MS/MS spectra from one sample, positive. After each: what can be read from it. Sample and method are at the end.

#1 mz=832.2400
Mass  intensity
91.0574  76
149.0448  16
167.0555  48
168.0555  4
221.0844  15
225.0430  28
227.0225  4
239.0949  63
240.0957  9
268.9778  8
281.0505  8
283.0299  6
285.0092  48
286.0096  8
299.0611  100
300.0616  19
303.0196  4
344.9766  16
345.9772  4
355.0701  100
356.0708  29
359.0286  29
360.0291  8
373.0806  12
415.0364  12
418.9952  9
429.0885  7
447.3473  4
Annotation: Likely siloxane background ion. Estimated probability 0.95. Retention 11.8 min.

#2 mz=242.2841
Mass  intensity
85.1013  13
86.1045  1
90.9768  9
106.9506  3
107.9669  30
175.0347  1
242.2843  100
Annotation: Ion formula C16H36N+; adduct and structure open. Retention 11.8 min.

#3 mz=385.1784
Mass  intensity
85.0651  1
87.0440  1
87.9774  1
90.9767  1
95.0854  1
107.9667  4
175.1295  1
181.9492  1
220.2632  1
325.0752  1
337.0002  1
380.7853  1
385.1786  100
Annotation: Low-mass fragments fit 95.0854 C7H11+, 87.0440 C4H7O2+. No formula scored well. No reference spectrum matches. Retention 11.9 min.

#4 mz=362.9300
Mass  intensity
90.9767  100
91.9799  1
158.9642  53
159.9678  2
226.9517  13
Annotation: Probably not a sample metabolite as such: salt cluster ion, C2H9O10SNa6+. Estimated probability 0.97. Retention 11.9 min.

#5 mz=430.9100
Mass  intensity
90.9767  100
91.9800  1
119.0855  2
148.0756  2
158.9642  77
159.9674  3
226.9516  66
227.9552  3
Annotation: Likely inorganic or metal-containing ion. Estimated probability 0.80. Retention 11.9 min.

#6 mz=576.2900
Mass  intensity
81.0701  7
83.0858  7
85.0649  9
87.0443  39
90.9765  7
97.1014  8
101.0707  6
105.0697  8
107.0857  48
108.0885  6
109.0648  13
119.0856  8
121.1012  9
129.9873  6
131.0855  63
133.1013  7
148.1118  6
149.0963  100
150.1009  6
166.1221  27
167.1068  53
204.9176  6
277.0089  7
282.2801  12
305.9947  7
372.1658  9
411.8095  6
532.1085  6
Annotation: Low-mass fragments fit 148.1118 C10H14N+, 133.1013 C10H13+, 131.0855 C10H11+, 121.1012 C9H13+, 119.0856 C9H11+, 107.0857 C8H11+, 105.0697 C8H9+, 101.0707 C4H9N2O+, 97.1014 C7H13+, 87.0443 C4H7O2+, 83.0858 C6H11+, 81.0701 C6H9+. Formula candidates: C27H47NO10P+ 0.10. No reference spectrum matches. Retention 11.9 min.

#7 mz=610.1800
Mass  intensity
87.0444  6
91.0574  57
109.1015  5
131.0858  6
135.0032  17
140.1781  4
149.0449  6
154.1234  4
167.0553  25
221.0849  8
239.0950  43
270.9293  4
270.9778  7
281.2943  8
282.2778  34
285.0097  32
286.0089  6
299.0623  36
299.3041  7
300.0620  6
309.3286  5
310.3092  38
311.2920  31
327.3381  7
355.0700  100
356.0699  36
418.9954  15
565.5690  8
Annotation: Likely siloxane background ion. A better scan would help confirm this. Estimated probability 0.90. Retention 11.9 min.

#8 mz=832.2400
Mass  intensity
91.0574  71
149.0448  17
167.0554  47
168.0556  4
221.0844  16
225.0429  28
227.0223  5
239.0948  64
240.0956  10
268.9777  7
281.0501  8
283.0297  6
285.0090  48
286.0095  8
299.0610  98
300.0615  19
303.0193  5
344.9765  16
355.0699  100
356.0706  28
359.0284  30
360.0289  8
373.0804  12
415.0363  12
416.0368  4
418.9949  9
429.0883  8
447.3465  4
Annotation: Likely siloxane background ion. Estimated probability 0.95. Retention 11.9 min.

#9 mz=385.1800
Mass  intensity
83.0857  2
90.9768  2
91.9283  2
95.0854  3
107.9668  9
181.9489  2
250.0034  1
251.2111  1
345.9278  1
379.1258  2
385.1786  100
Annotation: Low-mass fragments fit 95.0854 C7H11+, 83.0857 C6H11+. No formula scored well. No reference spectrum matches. Retention 12.0 min.

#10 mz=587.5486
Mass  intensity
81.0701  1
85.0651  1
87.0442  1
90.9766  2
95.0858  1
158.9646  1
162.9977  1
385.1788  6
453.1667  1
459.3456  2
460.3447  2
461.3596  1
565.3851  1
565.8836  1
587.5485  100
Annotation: Low-mass fragments fit 95.0858 C7H11+, 87.0442 C4H7O2+, 81.0701 C6H9+. No formula scored well. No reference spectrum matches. Retention 12.0 min.

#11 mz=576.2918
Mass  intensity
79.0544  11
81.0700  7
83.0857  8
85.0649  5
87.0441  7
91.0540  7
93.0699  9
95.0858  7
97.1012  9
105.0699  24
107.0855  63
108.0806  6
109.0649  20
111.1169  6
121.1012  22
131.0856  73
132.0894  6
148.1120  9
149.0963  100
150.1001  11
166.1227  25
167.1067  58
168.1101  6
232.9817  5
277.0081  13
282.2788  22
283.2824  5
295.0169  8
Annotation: Low-mass fragments fit 148.1120 C10H14N+, 131.0856 C10H11+, 121.1012 C9H13+, 111.1169 C8H15+, 108.0806 C7H10N+, 107.0855 C8H11+, 105.0699 C8H9+, 97.1012 C7H13+, 95.0858 C7H11+, 93.0699 C7H9+, 91.0540 C7H7+, 87.0441 C4H7O2+, 83.0857 C6H11+, 81.0700 C6H9+, 79.0544 C6H7+. Formula candidates: C27H47NO10P+ 0.20. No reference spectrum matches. Retention 12.0 min.

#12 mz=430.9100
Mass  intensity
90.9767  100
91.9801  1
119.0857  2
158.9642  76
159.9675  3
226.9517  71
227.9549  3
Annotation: Likely inorganic or metal-containing ion. Estimated probability 0.80. Retention 12.0 min.

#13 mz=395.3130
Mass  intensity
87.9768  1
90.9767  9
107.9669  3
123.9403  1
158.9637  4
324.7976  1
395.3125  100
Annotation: Best ion formula, uncertain: C22H44NaO4+. This ion alone may not settle the call. Retention 12.0 min.

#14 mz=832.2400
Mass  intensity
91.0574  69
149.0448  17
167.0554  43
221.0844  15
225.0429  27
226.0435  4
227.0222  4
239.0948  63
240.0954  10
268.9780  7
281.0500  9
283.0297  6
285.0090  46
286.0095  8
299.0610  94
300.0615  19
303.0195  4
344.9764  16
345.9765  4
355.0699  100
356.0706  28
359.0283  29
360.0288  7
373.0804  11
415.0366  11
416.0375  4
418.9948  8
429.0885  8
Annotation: Likely siloxane background ion. Estimated probability 0.95. Retention 12.0 min.

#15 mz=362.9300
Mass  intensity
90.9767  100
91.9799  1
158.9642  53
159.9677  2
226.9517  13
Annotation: Probably not a sample metabolite as such: salt cluster ion, C2H9O10SNa6+. Estimated probability 0.97. Retention 12.1 min.

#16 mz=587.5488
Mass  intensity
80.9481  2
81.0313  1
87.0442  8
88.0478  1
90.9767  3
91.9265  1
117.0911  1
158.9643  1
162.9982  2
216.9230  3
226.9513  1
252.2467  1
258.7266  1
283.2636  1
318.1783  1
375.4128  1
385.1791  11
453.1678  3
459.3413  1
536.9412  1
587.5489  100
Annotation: Likely inorganic or metal-containing ion. A better scan would help confirm this. Estimated probability 0.77. Retention 12.1 min.

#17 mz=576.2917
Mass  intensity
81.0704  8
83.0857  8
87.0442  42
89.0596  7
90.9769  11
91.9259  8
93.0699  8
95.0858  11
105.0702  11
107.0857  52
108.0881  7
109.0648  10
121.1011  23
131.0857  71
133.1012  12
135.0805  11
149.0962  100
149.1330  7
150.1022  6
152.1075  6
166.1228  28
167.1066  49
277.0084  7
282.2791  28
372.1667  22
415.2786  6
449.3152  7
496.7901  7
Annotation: Low-mass fragments fit 152.1075 C9H14NO+, 149.1330 C11H17+, 133.1012 C10H13+, 131.0857 C10H11+, 121.1011 C9H13+, 107.0857 C8H11+, 105.0702 C8H9+, 95.0858 C7H11+, 93.0699 C7H9+, 89.0596 C4H9O2+, 87.0442 C4H7O2+, 83.0857 C6H11+, 81.0704 C6H9+. Formula candidates: C27H47NO10P+ 0.17. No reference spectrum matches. Retention 12.1 min.

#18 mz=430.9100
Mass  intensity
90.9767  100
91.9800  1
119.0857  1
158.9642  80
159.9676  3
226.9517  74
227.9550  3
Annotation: Likely inorganic or metal-containing ion. Estimated probability 0.80. Retention 12.1 min.

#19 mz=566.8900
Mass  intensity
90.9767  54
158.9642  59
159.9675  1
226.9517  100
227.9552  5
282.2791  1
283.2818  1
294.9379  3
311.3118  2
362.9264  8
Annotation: Likely inorganic or metal-containing ion. Estimated probability 0.80. Retention 12.1 min.

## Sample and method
Source given for the study: environmental samples
Instrument: Q Exactive
Preparation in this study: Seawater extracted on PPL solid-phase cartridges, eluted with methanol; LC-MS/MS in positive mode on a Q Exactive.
This injection: extract: PPL solid-phase extraction; method: positive mode; material: seawater dissolved organic matter
Project: Marine DOM Hawaii K-Bay Survey
